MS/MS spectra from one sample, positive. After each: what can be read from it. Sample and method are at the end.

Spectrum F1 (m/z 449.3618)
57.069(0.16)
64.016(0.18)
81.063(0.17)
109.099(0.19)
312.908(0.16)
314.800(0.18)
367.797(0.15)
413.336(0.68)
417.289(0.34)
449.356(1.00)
Unknown.

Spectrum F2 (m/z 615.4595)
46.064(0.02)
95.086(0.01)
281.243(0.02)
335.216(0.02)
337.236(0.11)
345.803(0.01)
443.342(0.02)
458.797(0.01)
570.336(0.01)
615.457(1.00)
Low-mass fragments fit 95.086 C7H11+, 46.064 C2H8N+.

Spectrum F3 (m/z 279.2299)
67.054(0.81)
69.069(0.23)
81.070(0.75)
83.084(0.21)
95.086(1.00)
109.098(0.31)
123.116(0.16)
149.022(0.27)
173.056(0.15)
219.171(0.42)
Low-mass fragments fit 123.116 C9H15+, 67.054 C5H7+.

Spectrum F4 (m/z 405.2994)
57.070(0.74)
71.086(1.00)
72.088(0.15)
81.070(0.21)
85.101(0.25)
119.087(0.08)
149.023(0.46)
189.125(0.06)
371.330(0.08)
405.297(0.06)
[M+H]+ of C25H40O4; a weak lead is 2-O-(6-methylheptyl) 1-O-nonyl benzene-1,2-dicarboxylate, CCCCCCCCCOC(=O)c1ccccc1C(=O)OCCCCCC(C)C or something close to it. Likely class: Benzene and substituted derivatives. Confidence 0.50.
Peak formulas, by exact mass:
  m/z 57.070 C4H9+
  m/z 71.086 C5H11+
  m/z 81.070 C6H9+
  m/z 85.101 C6H13+
  m/z 149.023 C8H5O3+
  m/z 405.297 precursor

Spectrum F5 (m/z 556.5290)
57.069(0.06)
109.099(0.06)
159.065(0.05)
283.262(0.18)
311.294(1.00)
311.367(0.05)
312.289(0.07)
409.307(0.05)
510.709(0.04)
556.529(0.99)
[M+NH4]+ of C34H66O4; a weak lead is Hexadecanoyl-7-hydroxyoctadecanoate ester, CCCCCCCCCCCCCCCC(=O)OC(CCCCCCCCCCC)CCCCCC(=O)O or something close to it. Likely class: Fatty Acyls. Confidence 0.50.
Peak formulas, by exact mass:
  m/z 57.069 C4H9+
  m/z 159.065 C7H11O4+
  m/z 283.262 C18H35O2+
  m/z 311.294 C20H39O2+
  m/z 311.367 C22H47+
  m/z 312.289 C19H38NO2+
  m/z 556.529 precursor

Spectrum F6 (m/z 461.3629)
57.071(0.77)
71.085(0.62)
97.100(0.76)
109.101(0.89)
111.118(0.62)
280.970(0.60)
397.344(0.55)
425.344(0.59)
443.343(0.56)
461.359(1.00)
Low-mass fragments fit 109.101 C8H13+, 97.100 C7H13+, 71.085 C5H11+.

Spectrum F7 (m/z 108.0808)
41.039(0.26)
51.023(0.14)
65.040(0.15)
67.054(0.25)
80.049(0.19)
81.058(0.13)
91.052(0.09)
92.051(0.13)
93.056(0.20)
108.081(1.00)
Best ion formula, uncertain: C7H10N+. The call may need more than this one scan. Confidence 0.84.
Peak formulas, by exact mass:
  m/z 41.039 C3H5+
  m/z 51.023 C4H3+
  m/z 67.054 C5H7+
  m/z 80.049 C5H6N+
  m/z 93.056 C6H7N+•
  m/z 108.081 precursor

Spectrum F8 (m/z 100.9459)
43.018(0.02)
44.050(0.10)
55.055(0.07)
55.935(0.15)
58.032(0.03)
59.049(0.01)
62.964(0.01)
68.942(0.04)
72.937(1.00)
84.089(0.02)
Reads as inorganic or metal-containing ion. Confidence 0.80.

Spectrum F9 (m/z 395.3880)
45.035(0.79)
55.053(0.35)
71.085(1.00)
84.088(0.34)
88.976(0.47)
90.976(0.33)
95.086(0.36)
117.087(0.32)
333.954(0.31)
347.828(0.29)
Best ion formula, uncertain: C26H51O2+.

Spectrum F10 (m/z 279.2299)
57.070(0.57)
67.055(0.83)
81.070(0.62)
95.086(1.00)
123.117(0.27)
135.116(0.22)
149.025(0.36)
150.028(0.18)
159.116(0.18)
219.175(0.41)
Low-mass fragments fit 135.116 C10H15+, 67.055 C5H7+, 57.070 C4H9+.

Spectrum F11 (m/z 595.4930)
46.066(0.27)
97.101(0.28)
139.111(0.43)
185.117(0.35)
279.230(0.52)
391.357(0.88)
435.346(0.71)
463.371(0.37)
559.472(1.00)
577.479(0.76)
The ion is C36H67O6+.

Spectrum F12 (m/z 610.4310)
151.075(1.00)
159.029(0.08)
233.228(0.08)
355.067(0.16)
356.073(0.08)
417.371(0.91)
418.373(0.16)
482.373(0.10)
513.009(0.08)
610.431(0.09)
Best ion formula, uncertain: C34H60NO8+. Likely class: Prenol lipids. Confidence 0.78.
Peak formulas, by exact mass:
  m/z 151.075 C9H11O2+
  m/z 159.029 C6H7O5+
  m/z 417.371 C28H49O2+
  m/z 610.431 precursor

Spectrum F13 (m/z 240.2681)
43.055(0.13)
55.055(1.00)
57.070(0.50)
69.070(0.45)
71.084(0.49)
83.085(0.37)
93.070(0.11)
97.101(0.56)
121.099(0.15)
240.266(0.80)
Ranked ion formulas (unconfirmed): C16H34N+ 0.86. The first would be C16H33N as [M+H]+. Assuming C16H34N+: fragment formulas: 97.101 C7H13+, 83.085 C6H11+, 71.084 C5H11+, 69.070 C5H9+, 57.070 C4H9+, 55.055 C4H7+, 43.055 C3H7+.

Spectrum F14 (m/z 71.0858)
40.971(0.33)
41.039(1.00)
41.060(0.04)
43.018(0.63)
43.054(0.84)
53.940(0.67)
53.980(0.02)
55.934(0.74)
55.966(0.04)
The ion is C5H11+. May be an in-source fragment. Much of the strong signal is not assigned to this ion.

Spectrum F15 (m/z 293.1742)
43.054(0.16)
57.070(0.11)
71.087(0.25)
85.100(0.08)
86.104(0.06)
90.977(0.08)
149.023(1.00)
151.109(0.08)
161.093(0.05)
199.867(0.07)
[M+H]+ of C17H24O4; a weak lead is 2-nonoxycarbonylbenzoic acid, CCCCCCCCCOC(=O)c1ccccc1C(=O)O or something close to it. Likely class: Benzene and substituted derivatives. A better scan would help confirm this. Confidence 0.51.
Peak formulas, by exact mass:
  m/z 43.054 C3H7+
  m/z 57.070 C4H9+
  m/z 85.100 C6H13+
  m/z 149.023 C8H5O3+
Chance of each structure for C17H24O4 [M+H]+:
  monoisononyl phthalate, CC(C)CCCCCCOC(=O)c1ccccc1C(=O)O: 0.16
  2-nonoxycarbonylbenzoic acid, CCCCCCCCCOC(=O)c1ccccc1C(=O)O: 0.15
  not listed: 0.69

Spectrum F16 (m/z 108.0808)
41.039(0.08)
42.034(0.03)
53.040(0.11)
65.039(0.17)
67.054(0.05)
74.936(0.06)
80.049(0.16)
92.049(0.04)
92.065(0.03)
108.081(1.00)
Tentatively 2,6-Dimethylpyridine, Cc1cccc(C)n1 (C7H9N, [M+H]+). Likely class: Pyridines and derivatives. Confidence 0.56.
Peak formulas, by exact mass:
  m/z 41.039 C3H5+
  m/z 42.034 C2H4N+
  m/z 65.039 C5H5+
  m/z 67.054 C5H7+
  m/z 80.049 C5H6N+
  m/z 92.049 C6H6N+
  m/z 108.081 precursor
Chance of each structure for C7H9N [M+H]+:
  2,6-Dimethylpyridine, Cc1cccc(C)n1: 0.56
  2,4-Lutidine, Cc1ccnc(C)c1: 0.16
  2,5-dimethylpyridine, Cc1ccc(C)nc1: 0.03
  not listed: 0.25

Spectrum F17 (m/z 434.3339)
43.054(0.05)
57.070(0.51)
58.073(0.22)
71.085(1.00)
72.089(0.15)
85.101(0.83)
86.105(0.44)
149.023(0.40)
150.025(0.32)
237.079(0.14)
Low-mass fragments fit 85.101 C6H13+, 71.085 C5H11+, 57.070 C4H9+, 43.054 C3H7+.

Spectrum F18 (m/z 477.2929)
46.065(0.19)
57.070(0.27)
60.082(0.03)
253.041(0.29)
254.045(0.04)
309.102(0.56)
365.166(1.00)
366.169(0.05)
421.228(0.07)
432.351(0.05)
Low-mass fragments fit 57.070 C4H9+, 46.065 C2H8N+.

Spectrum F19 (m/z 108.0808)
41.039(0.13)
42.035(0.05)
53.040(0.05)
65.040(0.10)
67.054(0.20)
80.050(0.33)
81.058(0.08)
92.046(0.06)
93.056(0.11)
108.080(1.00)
Best ion formula, uncertain: C7H10N+. The call may need more than this one scan. Confidence 0.84.
Peak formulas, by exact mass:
  m/z 41.039 C3H5+
  m/z 67.054 C5H7+
  m/z 80.050 C5H6N+
  m/z 93.056 C6H7N+•
  m/z 108.080 precursor

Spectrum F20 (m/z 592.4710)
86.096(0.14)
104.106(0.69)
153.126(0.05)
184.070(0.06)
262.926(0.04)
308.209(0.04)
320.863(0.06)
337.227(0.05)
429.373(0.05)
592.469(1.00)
Likely the lipid LPC O-24:1 (C32H66NO6P, [M+H]+). Confidence 0.76.
Peak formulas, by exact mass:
  m/z 86.096 C5H12N+
  m/z 104.106 C5H14NO+
  m/z 429.373 C29H49O2+
  m/z 592.469 precursor

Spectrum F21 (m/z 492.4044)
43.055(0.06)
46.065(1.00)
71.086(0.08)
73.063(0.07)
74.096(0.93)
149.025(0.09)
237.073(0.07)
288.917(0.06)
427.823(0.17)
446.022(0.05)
Best ion formula, uncertain: C30H54NO4+. The call may need more than this one scan. Confidence 0.60.
Peak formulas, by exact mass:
  m/z 43.055 C3H7+
  m/z 71.086 C5H11+

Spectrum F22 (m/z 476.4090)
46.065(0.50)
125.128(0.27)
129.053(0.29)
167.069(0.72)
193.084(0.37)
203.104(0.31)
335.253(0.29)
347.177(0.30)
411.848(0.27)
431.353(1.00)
Best ion formula, uncertain: C30H54NO3+.

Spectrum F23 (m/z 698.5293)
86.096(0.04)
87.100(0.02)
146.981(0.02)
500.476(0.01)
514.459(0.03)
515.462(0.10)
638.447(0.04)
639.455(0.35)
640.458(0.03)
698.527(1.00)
Best ion formula, uncertain: C37H75N2NaO6P+. The selected precursor is its M+1 isotope peak.

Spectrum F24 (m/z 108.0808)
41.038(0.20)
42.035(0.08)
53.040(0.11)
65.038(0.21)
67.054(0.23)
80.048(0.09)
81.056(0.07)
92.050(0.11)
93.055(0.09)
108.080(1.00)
The ion is C7H10N+. Likely class: Pyridines and derivatives. A better scan would help confirm this. Confidence 0.98.
Peak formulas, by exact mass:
  m/z 41.038 C3H5+
  m/z 65.038 C5H5+
  m/z 67.054 C5H7+
  m/z 80.048 C5H6N+
  m/z 92.050 C6H6N+
  m/z 108.080 precursor

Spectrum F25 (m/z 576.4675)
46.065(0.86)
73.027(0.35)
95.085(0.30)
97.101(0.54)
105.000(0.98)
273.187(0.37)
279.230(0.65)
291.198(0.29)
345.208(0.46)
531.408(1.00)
Best ion formula, uncertain: C32H66NO5S+. The call may need more than this one scan. Confidence 0.63.
Peak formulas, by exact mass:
  m/z 95.085 C7H11+
  m/z 97.101 C7H13+
  m/z 105.000 C3H5O2S+
  m/z 273.187 C15H29O2S+
  m/z 279.230 C18H31O2+
  m/z 291.198 C15H31O3S+
  m/z 531.408 C30H59O5S+

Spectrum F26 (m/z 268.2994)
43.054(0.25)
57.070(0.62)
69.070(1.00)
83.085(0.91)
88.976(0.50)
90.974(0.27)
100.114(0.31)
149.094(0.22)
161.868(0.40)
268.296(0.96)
Low-mass fragments fit 83.085 C6H11+, 69.070 C5H9+, 57.070 C4H9+, 43.054 C3H7+. Ranked ion formulas (unconfirmed): C18H38N+ 0.36.

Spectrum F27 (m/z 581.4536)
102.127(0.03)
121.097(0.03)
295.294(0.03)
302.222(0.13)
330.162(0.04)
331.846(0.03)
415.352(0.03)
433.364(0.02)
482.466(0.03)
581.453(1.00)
Best ion formula, uncertain: C36H62NaO4+. This ion alone may not settle the call.

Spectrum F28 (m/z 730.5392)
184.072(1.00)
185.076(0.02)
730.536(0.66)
Likely formula C40H76NO8P ([M+H]+, ion C40H77NO8P+). Likely class: Glycerophospholipids. Confidence 0.88.
Peak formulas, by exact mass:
  m/z 184.072 C5H15NO4P+
  m/z 730.536 precursor

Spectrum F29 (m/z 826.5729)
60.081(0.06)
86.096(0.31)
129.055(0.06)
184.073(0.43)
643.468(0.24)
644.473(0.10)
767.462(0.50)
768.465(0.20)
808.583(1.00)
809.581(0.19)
Low-mass fragments fit 86.096 C5H12N+, 60.081 C3H10N+.

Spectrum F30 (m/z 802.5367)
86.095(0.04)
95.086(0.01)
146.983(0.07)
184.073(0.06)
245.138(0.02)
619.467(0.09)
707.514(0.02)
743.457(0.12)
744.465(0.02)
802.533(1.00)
Likely formula C44H78NO8P ([M+Na]+, ion C44H78NNaO8P+). Likely class: Glycerophospholipids. A better scan would help confirm this. Confidence 0.86.
Peak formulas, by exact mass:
  m/z 86.095 C5H12N+
  m/z 95.086 C7H11+
  m/z 146.983 C4H4O4P+
  m/z 245.138 C12H21O5+
  m/z 707.514 C43H73NaO4P+
  m/z 743.457 C41H69NaO8P+
  m/z 744.465 C41H70NaO8P+•
  m/z 802.533 precursor

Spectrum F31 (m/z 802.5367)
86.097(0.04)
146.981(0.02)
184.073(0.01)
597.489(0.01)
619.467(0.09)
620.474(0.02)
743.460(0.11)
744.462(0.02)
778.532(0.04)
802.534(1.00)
Likely the lipid PC 36:5 (C44H78NO8P, [M+Na]+). A better scan would help confirm this. Confidence 0.90.
Peak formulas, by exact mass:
  m/z 86.097 C5H12N+
  m/z 146.981 C2H5NaO4P+
  m/z 620.474 C35H68NNaO4P+
  m/z 743.460 C41H69NaO8P+
  m/z 802.534 precursor

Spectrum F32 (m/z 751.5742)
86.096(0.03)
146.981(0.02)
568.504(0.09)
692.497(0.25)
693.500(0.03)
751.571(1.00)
Likely formula C41H81N2O6P ([M+Na]+, ion C41H81N2NaO6P+). Likely class: Sphingolipids. Confidence 0.86.
Peak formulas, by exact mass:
  m/z 86.096 C5H12N+
  m/z 146.981 C2H5NaO4P+
  m/z 568.504 C36H67NNaO2+
  m/z 692.497 C38H72NNaO6P+
  m/z 751.571 precursor

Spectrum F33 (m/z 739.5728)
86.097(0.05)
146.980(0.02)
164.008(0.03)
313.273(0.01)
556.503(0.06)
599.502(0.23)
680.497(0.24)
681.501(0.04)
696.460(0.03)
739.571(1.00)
Likely the lipid SM 35:1;O2 (C40H81N2O6P, [M+Na]+). Confidence 0.78.
Peak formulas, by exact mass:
  m/z 86.097 C5H12N+
  m/z 164.008 C2H8NNaO4P+
  m/z 556.503 C35H67NNaO2+
  m/z 680.497 C37H72NNaO6P+
  m/z 739.571 precursor

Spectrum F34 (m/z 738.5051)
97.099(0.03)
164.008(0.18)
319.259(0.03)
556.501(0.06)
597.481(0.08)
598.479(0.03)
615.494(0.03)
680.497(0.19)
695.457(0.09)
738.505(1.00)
Likely the lipid PE 34:2 (C39H74NO8P, [M+Na]+). Confidence 0.76.
Peak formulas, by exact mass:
  m/z 164.008 C2H8NNaO4P+
  m/z 319.259 C19H36NaO2+
  m/z 615.494 C37H68NaO5+
  m/z 738.505 precursor

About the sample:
Source: Homo sapiens
Mass spectrometer: 6545 Q-TOF LC/MS
Study: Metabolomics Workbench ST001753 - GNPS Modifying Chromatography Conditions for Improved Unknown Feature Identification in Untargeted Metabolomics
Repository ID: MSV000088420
